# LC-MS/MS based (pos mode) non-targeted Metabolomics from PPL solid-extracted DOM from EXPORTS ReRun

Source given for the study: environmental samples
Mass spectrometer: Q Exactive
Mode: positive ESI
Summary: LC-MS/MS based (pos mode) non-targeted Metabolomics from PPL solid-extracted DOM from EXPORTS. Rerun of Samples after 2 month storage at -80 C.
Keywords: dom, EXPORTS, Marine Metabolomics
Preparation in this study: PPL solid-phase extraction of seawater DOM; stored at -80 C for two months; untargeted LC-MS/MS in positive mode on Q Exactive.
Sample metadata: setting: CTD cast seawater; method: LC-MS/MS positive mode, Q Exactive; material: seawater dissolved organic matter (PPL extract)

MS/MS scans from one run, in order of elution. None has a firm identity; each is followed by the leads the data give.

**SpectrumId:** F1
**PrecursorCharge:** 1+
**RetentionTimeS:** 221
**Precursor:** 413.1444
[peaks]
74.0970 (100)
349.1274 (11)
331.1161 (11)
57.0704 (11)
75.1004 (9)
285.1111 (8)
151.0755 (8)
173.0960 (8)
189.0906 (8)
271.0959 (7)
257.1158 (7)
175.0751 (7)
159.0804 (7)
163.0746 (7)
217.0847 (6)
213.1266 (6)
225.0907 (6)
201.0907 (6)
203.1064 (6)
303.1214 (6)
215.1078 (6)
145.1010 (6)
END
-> C19H25O10+; most likely C19H24O10 as [M+H]+. No structure assigned. Much of the strong signal is not assigned to this ion.

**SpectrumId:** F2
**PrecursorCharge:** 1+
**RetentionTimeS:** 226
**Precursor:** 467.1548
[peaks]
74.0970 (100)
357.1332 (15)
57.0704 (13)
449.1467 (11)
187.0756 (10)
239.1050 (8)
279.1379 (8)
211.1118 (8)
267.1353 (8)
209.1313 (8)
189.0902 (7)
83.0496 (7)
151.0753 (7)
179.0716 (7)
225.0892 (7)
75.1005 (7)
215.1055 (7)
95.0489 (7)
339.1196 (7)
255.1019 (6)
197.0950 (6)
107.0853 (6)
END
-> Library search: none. No formula scored well. By mass alone: 83.0496 C5H7O+, 74.0970 C4H12N+, 57.0704 C4H9+.

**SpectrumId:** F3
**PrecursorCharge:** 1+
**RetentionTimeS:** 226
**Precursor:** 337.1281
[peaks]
150.0774 (100)
337.1272 (67) C17H21O7+ precursor
245.1169 (62) C15H17O3+
273.1117 (59)
74.0971 (53)
319.1177 (51) C17H19O6+
231.1007 (49)
291.1222 (48)
199.1118 (47) C14H15O+
173.0966 (44) C12H13O+
185.0971 (42) C13H13O+
217.1216 (40)
227.1074 (40) C15H15O2+
203.1064 (37) C13H15O2+
159.0802 (36) C11H11O+
187.1118 (36) C13H15O+
157.1016 (35) C12H13+
213.0899 (34)
161.0961 (33) C11H13O+
171.1171 (33) C13H15+
175.0749 (33) C11H11O2+
159.1173 (32) C12H15+
END
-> C17H21O7+; most likely C17H20O7 as [M+H]+. No structure assigned. Confidence 0.83.

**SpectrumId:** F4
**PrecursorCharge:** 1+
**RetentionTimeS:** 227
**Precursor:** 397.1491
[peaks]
74.0970 (100)
315.1230 (19) C18H19O5+
333.1328 (18)
201.0911 (16) C13H13O2+
287.1278 (15) C17H19O4+
379.1406 (15) C19H23O8+
229.1222 (14) C15H17O2+
203.0705 (13) C12H11O3+
83.0498 (13) C5H7O+
159.0803 (13) C11H11O+
273.1117 (12)
227.1059 (12)
225.1276 (11) C16H17O+
361.1270 (11)
199.1114 (10) C14H15O+
163.0752 (10) C10H11O2+
245.1184 (10) C15H17O3+
203.1069 (10) C13H15O2+
191.0695 (10)
269.1174 (10) C17H17O3+
119.0856 (10) C9H11+
255.1021 (10) C16H15O3+
END
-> C19H25O9+; most likely C19H24O9 as [M+H]+. No structure assigned. Confidence 0.88.

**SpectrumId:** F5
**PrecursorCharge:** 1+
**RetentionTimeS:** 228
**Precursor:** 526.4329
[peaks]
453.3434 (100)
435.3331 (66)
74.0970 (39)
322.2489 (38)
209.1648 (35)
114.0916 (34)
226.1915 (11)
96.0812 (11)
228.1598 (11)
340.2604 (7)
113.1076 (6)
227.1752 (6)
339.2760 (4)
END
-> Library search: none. No formula scored well. By mass alone: 114.0916 C6H12NO+, 113.1076 C6H13N2+, 96.0812 C6H10N+, 74.0970 C4H12N+.

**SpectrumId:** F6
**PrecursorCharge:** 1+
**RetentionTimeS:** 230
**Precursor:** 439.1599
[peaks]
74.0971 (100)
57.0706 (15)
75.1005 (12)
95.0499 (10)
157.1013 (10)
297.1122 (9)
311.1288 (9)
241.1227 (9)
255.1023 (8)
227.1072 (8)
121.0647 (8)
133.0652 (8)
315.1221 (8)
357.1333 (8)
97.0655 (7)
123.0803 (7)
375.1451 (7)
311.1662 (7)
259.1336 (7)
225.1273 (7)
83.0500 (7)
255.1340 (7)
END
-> Tentative composition C21H27O10+. Much of the strong signal is not assigned to this ion.

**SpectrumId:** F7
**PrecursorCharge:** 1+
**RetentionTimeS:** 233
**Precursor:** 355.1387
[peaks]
74.0971 (100)
218.1356 (35)
291.1237 (33) C16H19O5+
273.1123 (30) C16H17O4+
231.1014 (24) C14H15O3+
203.1072 (23) C13H15O2+
159.1172 (19) C12H15+
109.0653 (19) C7H9O+
159.0805 (19) C11H11O+
245.1183 (19) C15H17O3+
173.0961 (18) C12H13O+
227.1065 (18) C15H15O2+
175.0756 (17) C11H11O2+
163.0756 (17) C10H11O2+
199.1115 (17) C14H15O+
185.0963 (16) C13H13O+
189.0912 (16) C12H13O2+
337.1293 (16) C17H21O7+
83.0497 (16) C5H7O+
173.1320 (16) C13H17+
91.0580 (16)
161.0963 (15) C11H13O+
END
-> C17H23O8+; most likely C17H22O8 as [M+H]+. No structure assigned. Confidence 0.94.

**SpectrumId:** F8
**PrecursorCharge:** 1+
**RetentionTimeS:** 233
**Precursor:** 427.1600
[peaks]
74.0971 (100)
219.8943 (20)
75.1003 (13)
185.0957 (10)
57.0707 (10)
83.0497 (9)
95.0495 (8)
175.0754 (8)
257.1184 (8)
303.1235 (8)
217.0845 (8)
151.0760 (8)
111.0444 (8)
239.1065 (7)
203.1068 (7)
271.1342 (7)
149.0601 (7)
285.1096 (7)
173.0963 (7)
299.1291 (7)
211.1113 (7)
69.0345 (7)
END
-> Tentative composition C20H27O10+. This ion alone may not settle the call. Much of the strong signal is not assigned to this ion.
